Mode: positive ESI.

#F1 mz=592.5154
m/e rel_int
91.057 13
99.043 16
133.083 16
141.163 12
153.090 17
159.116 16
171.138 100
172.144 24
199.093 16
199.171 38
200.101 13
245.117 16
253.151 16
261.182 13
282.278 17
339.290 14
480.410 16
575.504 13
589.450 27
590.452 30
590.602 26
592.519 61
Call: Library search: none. Formula: undetermined. Small ions: 171.138 C10H19O2+, 159.116 C12H15+, 141.163 C10H21+. RT 544 s.

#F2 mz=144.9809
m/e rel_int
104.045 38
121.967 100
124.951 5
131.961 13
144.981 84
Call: Best ion formula, uncertain: C2H7ClO3P+. A better scan would help confirm this. Some main peaks are unassigned, so the spectrum may be mixed. RT 552 s.

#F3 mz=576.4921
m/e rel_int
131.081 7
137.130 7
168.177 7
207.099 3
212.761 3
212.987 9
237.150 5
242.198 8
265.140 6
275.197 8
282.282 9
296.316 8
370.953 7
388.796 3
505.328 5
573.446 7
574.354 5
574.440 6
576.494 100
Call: Composition C34H67NNaO4+; not identified further. This ion alone may not settle the call. RT 555 s.

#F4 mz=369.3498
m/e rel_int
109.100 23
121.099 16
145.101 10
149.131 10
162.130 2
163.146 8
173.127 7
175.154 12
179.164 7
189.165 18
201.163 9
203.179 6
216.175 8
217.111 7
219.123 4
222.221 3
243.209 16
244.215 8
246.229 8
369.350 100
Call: Composition C27H45+; not identified further. Likely class: Steroids and steroid derivatives. A better scan would help confirm this. Confidence 0.95. RT 564 s.
Annotated peaks: 369.350 C27H45+ (precursor); 243.209 C18H27+; 203.179 C15H23+; 201.163 C15H21+; 189.165 C14H21+; 149.131 C11H17+; 145.101 C11H13+; 109.100 C8H13+
Possible structures (probability): Cholesterol, CC(C)CCCC(C)C1CCC2C3CC=C4CC(O)CCC4(C)C3CCC12C as [M+H-H2O]+: 9%; CC(C)=CCCC(C)C1CCC2C3CC=C4CCCCC4(C)C3CCC12C as [M+H]+: 6%; 9,10-seco-5,7,10(19)-cholestatriene, C=C1CCCCC1=CC=C1CCCC2(C)C1CCC2C(C)CCCC(C)C as [M+H]+: 3%; none of these: 82%

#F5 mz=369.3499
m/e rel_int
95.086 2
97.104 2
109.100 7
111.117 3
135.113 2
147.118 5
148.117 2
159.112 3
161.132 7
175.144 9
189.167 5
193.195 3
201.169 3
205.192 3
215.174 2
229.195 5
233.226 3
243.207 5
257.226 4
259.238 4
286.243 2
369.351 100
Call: Best ion formula, uncertain: C27H45+. RT 565 s.

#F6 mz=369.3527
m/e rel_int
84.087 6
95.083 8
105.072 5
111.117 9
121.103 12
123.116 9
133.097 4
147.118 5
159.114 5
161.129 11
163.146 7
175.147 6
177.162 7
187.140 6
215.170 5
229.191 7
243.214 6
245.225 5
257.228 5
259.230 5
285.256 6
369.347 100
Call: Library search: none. Formula: undetermined. Small ions: 111.117 C8H15+. RT 567 s.

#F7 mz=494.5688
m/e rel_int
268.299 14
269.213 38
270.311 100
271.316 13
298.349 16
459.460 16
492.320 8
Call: Tentatively Dihexadecyldimethylammonium, CCCCCCCCCCCCCCCC[N+](C)(C)CCCCCCCCCCCCCCCC or a related isomer (C34H72N, [M]+). RT 567 s.

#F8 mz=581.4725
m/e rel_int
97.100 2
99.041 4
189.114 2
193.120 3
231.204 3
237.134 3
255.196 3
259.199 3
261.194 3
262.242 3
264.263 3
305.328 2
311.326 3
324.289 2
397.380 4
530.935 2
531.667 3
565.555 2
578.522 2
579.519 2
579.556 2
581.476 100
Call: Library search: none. Formula: undetermined. Small ions: 97.100 C7H13+. RT 570 s.

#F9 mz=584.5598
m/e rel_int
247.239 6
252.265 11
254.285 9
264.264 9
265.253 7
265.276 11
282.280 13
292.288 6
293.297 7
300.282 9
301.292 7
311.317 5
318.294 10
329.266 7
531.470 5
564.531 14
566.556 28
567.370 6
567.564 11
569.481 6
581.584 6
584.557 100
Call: Ion C36H74NO4+, likely [M+H]+ of C36H73NO4; structure open. RT 586 s.

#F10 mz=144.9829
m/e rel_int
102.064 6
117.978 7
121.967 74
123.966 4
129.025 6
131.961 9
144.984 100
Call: Best ion formula, uncertain: C5H2N2NaS+. A better scan would help confirm this. RT 587 s.

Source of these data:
Species: Homo sapiens
Mass spectrometer: maXis
Preparation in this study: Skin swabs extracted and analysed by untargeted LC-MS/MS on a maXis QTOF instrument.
Sample metadata: material: skin swab; clinical group: psoriasis
Dataset: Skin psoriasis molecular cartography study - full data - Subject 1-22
